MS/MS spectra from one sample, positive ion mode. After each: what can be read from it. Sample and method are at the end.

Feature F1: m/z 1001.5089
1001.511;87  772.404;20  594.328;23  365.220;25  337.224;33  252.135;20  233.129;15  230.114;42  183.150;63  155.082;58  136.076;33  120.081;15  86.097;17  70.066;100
Peaks explained: 230.114 C9H16N3O4+, 183.150 C10H19N2O+, 155.082 C7H11N2O2+, 70.066 C4H8N+. Tentatively CCC(C)C(NC(=O)C1CCCN1C(=O)CNC(=O)C1CCCN1C(=O)C(Cc1ccccc1)NC(=O)C1CCCN1C(=O)C(N)Cc1ccc(O)cc1)C(=O)N1CCCC1C(=O)NC(CC(N)=O)C(=O)O or a related isomer (C50H68N10O12, [M+H]+). (p = 0.51). Observed at 1256 s.
Chance of each structure for C50H68N10O12 [M+H]+: CCC(C)C(NC(=O)C1CCCN1C(=O)CNC(=O)C1CCCN1C(=O)C(Cc1ccccc1)NC(=O)C1CCCN1C(=O)C(N)Cc1ccc(O)cc1)C(=O)N1CCCC1C(=O)NC(CC(N)=O)C(=O)O, p=0.41 | something else, p=0.59

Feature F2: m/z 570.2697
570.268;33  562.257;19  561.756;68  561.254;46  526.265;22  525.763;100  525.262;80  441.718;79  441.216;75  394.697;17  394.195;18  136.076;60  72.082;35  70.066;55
Small ions: 136.076 C8H10NO+. Observed at 1257 s.

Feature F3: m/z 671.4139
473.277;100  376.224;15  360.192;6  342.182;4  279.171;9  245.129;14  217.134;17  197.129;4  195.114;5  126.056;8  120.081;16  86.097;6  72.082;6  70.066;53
Fragment formulas: 473.277 C25H37N4O5+, 217.134 C13H17N2O+, 70.066 C4H8N+. Tentatively CC(C)CC(NC(=O)C(Cc1ccccc1)NC(=O)C1CCCN1C(=O)C1CCCN1C(=O)C(NC(=O)C(N)C(C)C)C(C)C)C(=O)O or a related isomer (C35H54N6O7, [M+H]+). Class: Polypeptides. (p = 0.60). Observed at 1254 s.
Chance of each structure for C35H54N6O7 [M+H]+: CC(C)CC(NC(=O)C(Cc1ccccc1)NC(=O)C1CCCN1C(=O)C1CCCN1C(=O)C(NC(=O)C(N)C(C)C)C(C)C)C(=O)O, p=0.60 | CCC(C)C(NC(=O)C(Cc1ccccc1)NC(=O)C1CCCN1C(=O)C1CCCN1C(=O)C(NC(=O)C(N)C(C)C)C(C)C)C(=O)O (in silico), p=0.04 | something else, p=0.36

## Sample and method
Organism or sample type: Pseudomonas frederiksbergensis
Mass spectrometer: Q Exactive
Preparation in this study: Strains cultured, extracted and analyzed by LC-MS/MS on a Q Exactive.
Strain: OS210
Dataset: Tiny Earth JGI strains Batch 1
MassIVE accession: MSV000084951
